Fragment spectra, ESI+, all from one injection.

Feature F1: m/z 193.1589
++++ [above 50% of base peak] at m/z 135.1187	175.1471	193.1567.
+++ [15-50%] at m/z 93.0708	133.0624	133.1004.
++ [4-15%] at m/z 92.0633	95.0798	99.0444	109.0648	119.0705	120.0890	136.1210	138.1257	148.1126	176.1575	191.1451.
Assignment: Likely formula C13H20O ([M+H]+, ion C13H21O+). Elutes at 3.9 min.
Assigned peaks: 93.0708 = C7H9+ | 109.0648 = C7H9O+ | 133.1004 = C10H13+ | 135.1187 = C10H15+ | 175.1471 = C13H19+ | 193.1567 = C13H21O+ precursor
Possible structures for C13H20O [M+H]+ (probability): CC(=O)CCC1=C(C)C=CCC1(C)C 0.19 | 1-(3-methyl-6-prop-1-en-2-ylcyclohex-2-en-1-yl)propan-2-one, C=C(C)C1CCC(C)=CC1CC(C)=O 0.14 | 2-[(1R,2S,3S,6R,7S)-3-tricyclo[5.2.1.02,6]decanyl]propanal, CC(C=O)C1CCC2C3CCC(C3)C12 0.04 | 4-(6,6-dimethyl-2-bicyclo[3.1.1]hept-2-enyl)butan-2-one, CC(=O)CCC1=CCC2CC1C2(C)C 0.03 | other 0.60

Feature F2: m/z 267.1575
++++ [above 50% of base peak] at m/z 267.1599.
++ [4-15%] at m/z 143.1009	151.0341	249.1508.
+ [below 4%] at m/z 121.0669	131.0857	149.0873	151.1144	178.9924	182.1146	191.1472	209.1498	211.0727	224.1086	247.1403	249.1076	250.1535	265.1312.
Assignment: Tentative composition C15H23O4+. A better scan would help confirm this. Elutes at 3.8 min.

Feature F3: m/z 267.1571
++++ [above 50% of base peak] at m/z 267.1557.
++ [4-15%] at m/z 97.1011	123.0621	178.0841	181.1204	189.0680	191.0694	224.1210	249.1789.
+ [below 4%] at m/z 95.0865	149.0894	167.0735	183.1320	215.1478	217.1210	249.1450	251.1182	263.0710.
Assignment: By mass alone: 97.1011 C7H13+, 95.0865 C7H11+. Elutes at 3.9 min.

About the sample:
Source: Homo sapiens
Instrument: maXis
Study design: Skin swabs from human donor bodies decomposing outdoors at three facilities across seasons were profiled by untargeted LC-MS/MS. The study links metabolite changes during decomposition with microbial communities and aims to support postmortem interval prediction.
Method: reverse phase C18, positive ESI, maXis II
Material: skin swab
Clinical group: deceased
Extract: 80% methanol
Treatment: decomposition of donor body outdoors
Title: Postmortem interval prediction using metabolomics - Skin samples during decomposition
